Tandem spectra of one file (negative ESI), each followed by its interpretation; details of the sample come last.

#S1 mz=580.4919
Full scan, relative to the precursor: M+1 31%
{130.0705, 14}
{174.0133, 18}
{177.8932, 18}
{179.0191, 16}
{275.1359, 19}
{304.9106, 15}
{312.0892, 14}
{314.3394, 14} = C20H44NO-
{504.4768, 100} = C33H62NO2- (C2H4O3 lost)
Which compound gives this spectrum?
Ion formula probably C35H66NO5-. A better scan would help confirm this. (p = 0.69). RT = 7.7 min CE 35.

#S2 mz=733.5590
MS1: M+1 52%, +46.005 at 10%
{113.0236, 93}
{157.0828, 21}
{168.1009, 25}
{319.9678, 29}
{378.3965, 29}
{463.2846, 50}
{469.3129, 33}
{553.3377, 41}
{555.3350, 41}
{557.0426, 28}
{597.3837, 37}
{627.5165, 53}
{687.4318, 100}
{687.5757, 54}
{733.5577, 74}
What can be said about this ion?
Ion formula probably C44H77O8-. A better scan would help confirm this. Much of the strong signal is not assigned to this ion. RT = 7.8 min CE 35.

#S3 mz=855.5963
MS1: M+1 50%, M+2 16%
{98.8516, 5}
{107.8712, 5}
{125.0963, 14} = C8H13O-
{133.8306, 8}
{144.8738, 8}
{168.0417, 8}
{185.2157, 7}
{187.0965, 12} = C9H15O4-
{253.2148, 9}
{279.2313, 27}
{281.2467, 33}
{431.8774, 10}
{531.5219, 9}
{547.3587, 10}
{682.6435, 9}
{717.4575, 9}
{787.6049, 31}
{795.6272, 34}
{855.5925, 100} = C49H84NaO10- (precursor)
Which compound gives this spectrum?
Composition C49H84NaO10-; not identified further. Another ion of the same compound would help confirm this. (p = 0.97). RT = 7.8 min CE 35.

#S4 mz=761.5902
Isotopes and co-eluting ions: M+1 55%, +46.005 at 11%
{97.0652, 6} = C6H9O-
{123.0809, 4}
{125.0963, 100} = C8H13O-
{187.0963, 45} = C9H15O4-
{225.1118, 4} = C12H17O4-
{243.1222, 24} = C12H19O5-
{253.2156, 40} = C16H29O2-
{255.2313, 40} = C16H31O2-
{261.1326, 21} = C12H21O6-
{279.2310, 26} = C18H31O2-
{281.2466, 49} = C18H33O2-
{497.3456, 39} = C28H49O7-
{499.3611, 43} = C28H51O7-
{523.3607, 23} = C30H51O7-
{525.3766, 39} = C30H53O7-
{761.5888, 91} = C46H81O8- (precursor)
Which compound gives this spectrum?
Ion formula probably C46H81O8-. RT = 7.7 min CE 35.

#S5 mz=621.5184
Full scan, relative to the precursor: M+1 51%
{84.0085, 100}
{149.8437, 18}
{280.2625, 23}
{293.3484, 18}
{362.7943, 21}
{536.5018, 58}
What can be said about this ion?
Ranked ion formulas (unconfirmed): C37H69N2O5- (63% of fragment height). RT = 7.8 min CE 35.

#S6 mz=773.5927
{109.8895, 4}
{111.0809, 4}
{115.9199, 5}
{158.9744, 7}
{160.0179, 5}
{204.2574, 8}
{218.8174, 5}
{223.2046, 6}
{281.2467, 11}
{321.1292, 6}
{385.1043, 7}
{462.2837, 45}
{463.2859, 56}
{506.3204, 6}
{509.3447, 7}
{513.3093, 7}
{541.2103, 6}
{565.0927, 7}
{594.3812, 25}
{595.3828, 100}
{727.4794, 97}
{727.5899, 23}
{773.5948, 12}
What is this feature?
Ion formula probably C43H82NO10-. The selected precursor is its M+1 isotope peak. The spectrum may be mixed. RT = 7.8 min CE 35.

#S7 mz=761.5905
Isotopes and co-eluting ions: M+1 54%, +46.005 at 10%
{97.0651, 6} = C6H9O-
{123.0806, 6} = C8H11O-
{125.0962, 85} = C8H13O-
{187.0961, 43} = C9H15O4-
{225.1116, 3}
{243.1219, 21} = C12H19O5-
{253.2154, 13} = C16H29O2-
{255.2311, 70} = C16H31O2-
{261.1323, 22} = C12H21O6-
{279.2308, 48} = C18H31O2-
{281.2464, 15} = C18H33O2-
{456.9897, 2}
{457.0897, 2}
{497.3454, 21} = C28H49O7-
{499.3610, 78} = C28H51O7-
{514.5950, 2}
{523.3607, 47} = C30H51O7-
{525.3764, 15} = C30H53O7-
{531.4097, 2}
{597.9799, 2}
{724.8312, 2}
{761.5889, 100} = C46H81O8- (precursor)
Best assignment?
Ion formula probably C46H81O8-. RT = 7.8 min CE 35.

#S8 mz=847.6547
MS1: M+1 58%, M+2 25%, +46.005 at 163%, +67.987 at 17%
{104.1378, 2}
{158.0349, 4}
{161.1286, 4}
{168.0188, 3}
{168.0419, 13} = C4H11NO4P-
{180.2021, 3}
{212.1046, 4}
{465.0302, 4}
{531.1218, 5}
{637.9188, 5}
{687.7782, 4}
{718.0440, 5}
{787.6298, 100} = C44H88N2O7P- (C2H4O2 lost)
{847.6606, 19} = C46H92N2O9P- (precursor)
What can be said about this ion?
Likely the lipid SM 40:1;O3 (C45H91N2O7P, [M+HCOO]-). A better scan would help confirm this. (p = 0.73). RT = 7.8 min CE 35.

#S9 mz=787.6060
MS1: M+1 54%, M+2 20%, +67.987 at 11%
{97.0651, 4} = C6H9O-
{123.0807, 3}
{125.0963, 88} = C8H13O-
{187.0963, 48} = C9H15O4-
{243.1222, 22} = C12H19O5-
{261.1326, 22} = C12H21O6-
{265.2462, 2}
{279.2310, 72} = C18H31O2-
{281.2467, 89} = C18H33O2-
{504.6968, 2}
{523.3611, 65} = C30H51O7-
{525.3770, 76} = C30H53O7-
{533.7932, 2}
{787.6052, 100} = C48H83O8- (precursor)
Best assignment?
Ion formula probably C48H83O8-. RT = 7.8 min CE 35.

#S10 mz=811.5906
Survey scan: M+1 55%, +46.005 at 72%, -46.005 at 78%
{94.0747, 48}
{106.0042, 58}
{129.1335, 77}
{141.9212, 60}
{159.1040, 72}
{215.0356, 78}
{279.2314, 77}
{332.2176, 79} = C18H31NNaO3-
{594.8749, 82}
{617.9705, 86}
{743.5394, 100}
What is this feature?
Ion formula probably C43H85N2NaO8P-. Another ion of the same compound would help confirm this. (p = 0.81). RT = 7.8 min CE 35.

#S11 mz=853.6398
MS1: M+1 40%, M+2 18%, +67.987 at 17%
{168.0419, 16} = C4H11NO4P-
{174.1513, 2}
{177.0340, 2}
{185.7768, 2}
{210.8703, 3}
{238.2634, 2}
{334.7330, 2}
{399.8686, 2}
{483.0358, 3}
{510.0783, 3}
{528.4559, 3}
{577.6767, 3}
{658.1763, 3}
{793.6190, 100} = C46H86N2O6P- (C2H4O2 lost)
Best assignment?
Tentatively the lipid PE-Cer 44:4;O2 (C46H87N2O6P, [M+CH3COO]-). A better scan would help confirm this. (p = 0.69). RT = 7.8 min CE 35.

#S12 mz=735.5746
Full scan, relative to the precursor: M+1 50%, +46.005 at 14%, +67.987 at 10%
{97.0652, 5} = C6H9O-
{111.0808, 9} = C7H11O-
{113.0236, 3} = C5H5O3-
{123.0809, 5} = C8H11O-
{125.0962, 82} = C8H13O-
{187.0962, 42} = C9H15O4-
{227.2001, 7} = C14H27O2-
{229.1060, 4} = C11H17O5-
{243.1222, 22} = C12H19O5-
{247.1165, 4} = C11H19O6-
{253.2154, 44} = C16H29O2-
{255.2312, 81} = C16H31O2-
{261.1324, 24} = C12H21O6-
{281.2468, 17} = C18H33O2-
{328.1814, 3}
{391.3343, 4} = C29H43-
{404.1187, 4}
{471.3304, 10} = C26H47O7-
{497.3458, 33} = C28H49O7-
{499.3615, 68} = C28H51O7-
{525.3795, 8} = C30H53O7-
{533.7919, 3}
{536.8369, 3}
{572.8462, 4}
{586.3924, 4}
{599.4887, 4} = C35H67O7-
{629.8932, 3}
{735.5747, 100} = C44H79O8- (precursor)
Which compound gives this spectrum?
Ion C44H79O8-, likely [M-H]- of C44H80O8; structure open. Class: Glycerolipids. (p = 0.98). RT = 7.7 min CE 35.

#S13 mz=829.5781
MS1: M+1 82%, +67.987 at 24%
{102.0633, 6}
{117.8789, 8}
{125.0965, 8} = C8H13O-
{147.9917, 9}
{221.1535, 23}
{236.1044, 22}
{255.2307, 14} = C16H31O2-
{279.2310, 70}
{281.2469, 33}
{283.2635, 14} = C18H35O2-
{293.1743, 27}
{323.2525, 11} = C18H36NaO3-
{500.8005, 12}
{544.5934, 12}
{730.6542, 13}
{762.5942, 25}
{770.5667, 100}
{770.6337, 16}
Identity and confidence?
Ion formula probably C47H82NaO10-. Another ion of the same compound would help confirm this. (p = 0.63). RT = 7.8 min CE 35.

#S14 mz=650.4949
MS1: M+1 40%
{112.9849, 100} = C2F3O2-
Best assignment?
Tentatively the lipid Cer 34:1;O2 (C34H67NO3, [M+CF3COO]-). Another ion of the same compound would help confirm this. (p = 0.55). RT = 7.8 min CE 35.

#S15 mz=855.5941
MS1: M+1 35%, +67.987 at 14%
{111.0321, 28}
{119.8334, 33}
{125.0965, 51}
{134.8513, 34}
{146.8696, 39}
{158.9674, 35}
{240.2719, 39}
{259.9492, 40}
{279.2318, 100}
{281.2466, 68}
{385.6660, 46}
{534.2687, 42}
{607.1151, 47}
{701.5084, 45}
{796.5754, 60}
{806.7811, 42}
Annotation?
Composition C49H84NaO10-; not identified further. Another ion of the same compound would help confirm this. Much of the strong signal is not assigned to this ion. RT = 7.7 min CE 35.

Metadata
Source: Homo sapiens
Acquired on: Obitrap ID-X Tribrid
Run details: material: tibial bone; method: HILIC, negative ESI, metabolomics; clinical group: deceased body donor; time: 2-10 days (fresh, pre-placement); decomposition stage: Fresh
Study: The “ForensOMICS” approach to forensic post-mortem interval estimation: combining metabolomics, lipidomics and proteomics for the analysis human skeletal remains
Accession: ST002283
